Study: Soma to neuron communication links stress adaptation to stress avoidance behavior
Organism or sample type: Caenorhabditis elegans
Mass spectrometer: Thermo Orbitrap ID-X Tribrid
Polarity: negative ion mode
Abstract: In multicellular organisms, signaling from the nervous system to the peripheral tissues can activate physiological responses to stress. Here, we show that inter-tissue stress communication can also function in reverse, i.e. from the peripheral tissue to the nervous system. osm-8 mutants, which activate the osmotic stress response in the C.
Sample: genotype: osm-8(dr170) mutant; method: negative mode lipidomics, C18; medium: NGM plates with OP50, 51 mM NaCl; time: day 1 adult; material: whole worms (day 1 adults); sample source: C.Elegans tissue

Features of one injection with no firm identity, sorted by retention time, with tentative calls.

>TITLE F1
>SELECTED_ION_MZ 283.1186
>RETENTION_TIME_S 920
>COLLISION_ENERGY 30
99.0452(1.00) C5H7O2-
59.0138(0.63) C2H3O2-
239.2000(0.61)
239.1649(0.55)
$$$$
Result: Tentative composition C14H19O6-. A better scan would help confirm this. The spectrum may be mixed.

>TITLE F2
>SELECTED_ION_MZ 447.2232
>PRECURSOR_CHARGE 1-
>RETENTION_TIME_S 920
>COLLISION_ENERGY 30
59.0138(1.00) C2H3O2-
247.2874(0.27)
411.9380(0.25)
107.8602(0.23)
67.0938(0.20)
$$$$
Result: Tentative composition C21H35O10-. A better scan would help confirm this.

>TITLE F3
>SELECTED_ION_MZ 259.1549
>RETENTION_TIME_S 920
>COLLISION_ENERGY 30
87.0086(1.00) C3H3O3-
259.1555(0.54) C13H23O5- precursor
59.0139(0.52) C2H3O2-
143.0724(0.16)
111.0815(0.15) C7H11O-
83.0079(0.12)
$$$$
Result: Ion C13H23O5-, likely [M+HCOO]- of C12H22O3; structure open. The spectrum may be mixed.

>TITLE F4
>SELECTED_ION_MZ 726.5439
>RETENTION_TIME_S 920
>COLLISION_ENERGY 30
281.2487(1.00) C18H33O2-
267.2333(0.39) C17H31O2-
279.2336(0.19) C18H31O2-
726.5479(0.17) C41H77NO7P- precursor
293.2491(0.14) C19H33O2-
462.2975(0.11)
282.2529(0.09)
281.2852(0.08) C19H37O-
325.9130(0.06)
111.9036(0.06)
$$$$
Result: Ion C41H77NO7P-, likely [M-H]- of C41H78NO7P; structure open.

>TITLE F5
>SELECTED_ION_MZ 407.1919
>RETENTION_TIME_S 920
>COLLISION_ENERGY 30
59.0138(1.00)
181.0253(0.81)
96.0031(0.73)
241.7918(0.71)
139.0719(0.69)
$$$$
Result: Tentative composition C18H31O10-. Some main peaks are unassigned, so the spectrum may be mixed.

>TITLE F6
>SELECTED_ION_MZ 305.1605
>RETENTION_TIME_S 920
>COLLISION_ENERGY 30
59.0138(1.00) C2H3O2-
141.0167(0.28)
57.0345(0.25) C3H5O-
113.0605(0.21) C6H9O2-
134.0001(0.16)
$$$$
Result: Tentative composition C14H25O7-. A better scan would help confirm this.

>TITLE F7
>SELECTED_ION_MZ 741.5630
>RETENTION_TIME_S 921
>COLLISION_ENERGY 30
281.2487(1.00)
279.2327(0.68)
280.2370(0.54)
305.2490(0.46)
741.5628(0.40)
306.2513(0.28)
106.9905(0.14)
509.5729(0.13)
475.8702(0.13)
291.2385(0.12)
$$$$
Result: Tentative composition C42H79NO7P-.

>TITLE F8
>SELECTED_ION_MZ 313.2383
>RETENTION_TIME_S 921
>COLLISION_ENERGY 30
59.0139(1.00) C2H3O2-
313.2398(0.62) C18H33O4- precursor
87.0086(0.29) C3H3O3-
91.0220(0.25)
$$$$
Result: Tentative composition C18H33O4-. The spectrum may be mixed.

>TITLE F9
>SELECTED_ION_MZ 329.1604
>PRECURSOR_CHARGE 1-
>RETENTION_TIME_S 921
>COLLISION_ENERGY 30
59.0137(1.00) C2H3O2-
329.1620(0.69) C16H25O7- precursor
143.0712(0.39) C7H11O3-
87.0088(0.36) C3H3O3-
256.9549(0.20)
207.1293(0.18)
60.0335(0.18)
97.1307(0.17)
$$$$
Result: Ion formula C16H25O7-; adduct and structure open. A better scan would help confirm this. The spectrum may be mixed.

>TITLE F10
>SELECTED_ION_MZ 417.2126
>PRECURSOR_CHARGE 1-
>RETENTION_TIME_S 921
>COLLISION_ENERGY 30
59.0137(1.00) C2H3O2-
99.0461(0.11) C5H7O2-
135.0809(0.10) C9H11O-
370.2957(0.09)
$$$$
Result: Tentative composition C20H33O9-. The spectrum may be mixed.

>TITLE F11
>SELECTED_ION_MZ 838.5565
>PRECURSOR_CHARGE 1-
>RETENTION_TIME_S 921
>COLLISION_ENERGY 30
281.2485(1.00) C18H33O2-
295.2641(0.42) C19H35O2-
756.5604(0.26)
282.2524(0.06)
492.3136(0.05)
268.2620(0.03)
296.2673(0.03)
455.9481(0.03)
259.1790(0.03)
128.9319(0.03)
$$$$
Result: A weak lead: PE 38:2, C43H82NO8P, [M-H+HCOONa]-. Another ion of the same compound would help confirm this.

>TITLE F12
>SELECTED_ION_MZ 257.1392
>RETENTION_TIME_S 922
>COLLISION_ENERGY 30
257.1402(1.00) C13H21O5- precursor
59.0139(0.33) C2H3O2-
57.0345(0.30) C3H5O-
153.0912(0.24) C9H13O2-
155.0719(0.22) C8H11O3-
87.0090(0.20) C3H3O3-
$$$$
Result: Ion C13H21O5-, likely [M-H]- of C13H22O5; structure open. The spectrum may be mixed.

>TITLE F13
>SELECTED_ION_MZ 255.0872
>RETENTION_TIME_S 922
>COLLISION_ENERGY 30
73.0286(1.00) C3H5O2-
137.0336(0.89)
$$$$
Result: Ion formula C12H15O6-; adduct and structure open. A better scan would help confirm this. The spectrum may be mixed.

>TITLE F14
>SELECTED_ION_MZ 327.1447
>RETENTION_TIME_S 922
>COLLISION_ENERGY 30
59.0139(1.00) C2H3O2-
85.8677(0.38)
85.8751(0.38)
$$$$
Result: Tentative composition C16H23O7-. A better scan would help confirm this. The spectrum may be mixed.

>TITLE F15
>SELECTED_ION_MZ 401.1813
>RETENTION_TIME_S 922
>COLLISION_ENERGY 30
59.0139(1.00) C2H3O2-
97.0658(0.18) C6H9O-
172.0905(0.16)
57.0347(0.14) C3H5O-
$$$$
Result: Tentative composition C19H29O9-. The spectrum may be mixed.

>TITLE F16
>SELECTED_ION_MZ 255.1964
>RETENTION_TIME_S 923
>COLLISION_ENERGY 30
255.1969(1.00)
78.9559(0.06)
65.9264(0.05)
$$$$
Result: Ion formula C15H27O3-; adduct and structure open. A better scan would help confirm this. The spectrum may be mixed.

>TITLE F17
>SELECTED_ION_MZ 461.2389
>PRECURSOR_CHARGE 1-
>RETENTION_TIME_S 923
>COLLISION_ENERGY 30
59.0138(1.00) C2H3O2-
113.0610(0.41) C6H9O2-
461.2375(0.22) C22H37O10- precursor
57.0346(0.17) C3H5O-
133.0942(0.16)
167.9739(0.14)
$$$$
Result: Tentative composition C22H37O10-.

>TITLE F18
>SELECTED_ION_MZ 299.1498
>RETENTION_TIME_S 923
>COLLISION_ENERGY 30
59.0139(1.00) C2H3O2-
299.1487(0.82) C15H23O6- precursor
217.0026(0.69)
87.0087(0.63) C3H3O3-
143.0885(0.33)
184.1388(0.31)
281.1389(0.29) C15H21O5-
113.0613(0.29) C6H9O2-
70.0852(0.28)
$$$$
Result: Tentative composition C15H23O6-. A better scan would help confirm this. The spectrum may be mixed.

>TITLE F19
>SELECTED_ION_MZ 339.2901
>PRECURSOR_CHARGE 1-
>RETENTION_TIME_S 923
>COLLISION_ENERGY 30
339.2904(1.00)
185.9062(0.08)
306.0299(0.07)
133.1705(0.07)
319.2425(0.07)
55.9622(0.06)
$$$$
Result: Tentative composition C21H39O3-. The spectrum may be mixed.

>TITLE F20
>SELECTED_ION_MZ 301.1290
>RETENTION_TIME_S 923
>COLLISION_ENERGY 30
59.0138(1.00) C2H3O2-
87.0089(0.52) C3H3O3-
99.0450(0.32) C5H7O2-
121.0297(0.23) C7H5O2-
123.9163(0.20)
$$$$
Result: Tentative composition C14H21O7-. The spectrum may be mixed.

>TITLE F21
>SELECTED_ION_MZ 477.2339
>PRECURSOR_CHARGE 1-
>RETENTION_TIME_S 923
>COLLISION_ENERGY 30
59.0138(1.00) C2H3O2-
97.0661(0.44) C6H9O-
57.0345(0.38) C3H5O-
99.0449(0.32) C5H7O2-
193.9393(0.29)
94.0152(0.27)
134.1337(0.26)
$$$$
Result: Tentative composition C22H37O11-. The spectrum may be mixed.

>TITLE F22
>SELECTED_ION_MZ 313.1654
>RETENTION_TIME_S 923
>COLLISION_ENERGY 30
59.0139(1.00) C2H3O2-
313.1660(0.28) C16H25O6- precursor
91.0221(0.24)
190.7966(0.14)
100.9545(0.13)
$$$$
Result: Tentative composition C16H25O6-. The spectrum may be mixed.

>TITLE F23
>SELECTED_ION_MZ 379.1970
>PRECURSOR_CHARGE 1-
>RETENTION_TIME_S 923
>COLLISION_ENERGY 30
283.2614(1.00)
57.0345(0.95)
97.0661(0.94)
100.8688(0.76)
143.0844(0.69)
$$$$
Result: Tentative composition C17H31O9-. A better scan would help confirm this. Some main peaks are unassigned, so the spectrum may be mixed.

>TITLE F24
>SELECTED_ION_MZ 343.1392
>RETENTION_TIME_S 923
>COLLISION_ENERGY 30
59.0139(1.00) C2H3O2-
113.0616(0.29) C6H9O2-
87.0087(0.27) C3H3O3-
175.9881(0.19)
284.2318(0.18)
87.0695(0.18)
$$$$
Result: Tentative composition C16H23O8-. The spectrum may be mixed.

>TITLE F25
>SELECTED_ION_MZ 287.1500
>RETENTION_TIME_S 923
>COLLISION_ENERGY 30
59.0138(1.00) C2H3O2-
227.9735(0.16)
203.9731(0.06)
185.9631(0.05)
87.0086(0.04)
227.9989(0.03)
212.1218(0.03)
$$$$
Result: Tentative composition C14H23O6-. The spectrum may be mixed.

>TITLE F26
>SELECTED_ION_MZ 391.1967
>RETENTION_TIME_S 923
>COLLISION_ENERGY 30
59.0138(1.00) C2H3O2-
87.0085(0.51) C3H3O3-
278.0562(0.25)
77.9861(0.24)
79.0436(0.22)
81.0579(0.20)
$$$$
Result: Tentative composition C18H31O9-.

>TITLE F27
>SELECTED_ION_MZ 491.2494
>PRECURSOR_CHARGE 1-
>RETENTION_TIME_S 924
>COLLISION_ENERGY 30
59.0138(1.00) C2H3O2-
87.0089(0.59) C3H3O3-
69.0160(0.56)
465.7285(0.46)
79.9619(0.45)
$$$$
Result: Tentative composition C23H39O11-. Another ion of the same compound would help confirm this. The spectrum may be mixed.

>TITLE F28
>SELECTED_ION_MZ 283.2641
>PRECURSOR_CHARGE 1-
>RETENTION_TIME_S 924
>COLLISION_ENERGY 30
283.2642(1.00) C18H35O2- precursor
201.0257(0.01)
83.0501(0.01) C5H7O-
99.0450(0.01) C5H7O2-
$$$$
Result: Tentative composition C18H35O2-. Possibly formed in the source.

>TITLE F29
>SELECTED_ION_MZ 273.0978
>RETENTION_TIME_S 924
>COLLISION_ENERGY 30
213.0753(1.00)
59.0139(0.89) C2H3O2-
273.0984(0.72) C12H17O7- precursor
87.0089(0.71) C3H3O3-
73.0292(0.23) C3H5O2-
100.9286(0.19)
$$$$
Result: Ion formula C12H17O7-; adduct and structure open. The spectrum may be mixed.

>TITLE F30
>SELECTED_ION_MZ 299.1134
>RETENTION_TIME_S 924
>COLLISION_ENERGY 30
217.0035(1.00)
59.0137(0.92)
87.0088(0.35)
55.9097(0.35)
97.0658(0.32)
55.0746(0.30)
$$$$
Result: Tentative composition C14H19O7-. A better scan would help confirm this. The spectrum may be mixed.

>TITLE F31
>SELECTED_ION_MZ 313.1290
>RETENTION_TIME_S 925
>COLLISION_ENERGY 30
59.0137(1.00) C2H3O2-
87.0086(0.36) C3H3O3-
91.0220(0.26)
$$$$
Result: Tentative composition C15H21O7-. A better scan would help confirm this. The spectrum may be mixed.

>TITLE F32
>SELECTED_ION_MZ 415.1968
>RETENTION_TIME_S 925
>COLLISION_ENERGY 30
59.0137(1.00) C2H3O2-
143.0717(0.32) C7H11O3-
87.0090(0.22) C3H3O3-
73.0238(0.17)
340.7852(0.17)
55.9548(0.17)
$$$$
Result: Tentative composition C20H31O9-. The spectrum may be mixed.

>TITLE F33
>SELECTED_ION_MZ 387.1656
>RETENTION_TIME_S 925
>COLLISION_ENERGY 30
59.0138(1.00) C2H3O2-
87.0090(0.22) C3H3O3-
141.0166(0.20)
143.0736(0.17)
137.8165(0.16)
54.9953(0.16)
$$$$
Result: Ion formula C18H27O9-; adduct and structure open. A better scan would help confirm this. The spectrum may be mixed.

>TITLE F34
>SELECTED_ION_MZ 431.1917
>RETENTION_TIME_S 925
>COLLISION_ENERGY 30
59.0137(1.00) C2H3O2-
87.0088(0.22) C3H3O3-
107.1173(0.19)
97.0661(0.19) C6H9O-
104.1263(0.16)
$$$$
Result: Tentative composition C20H31O10-. The spectrum may be mixed.
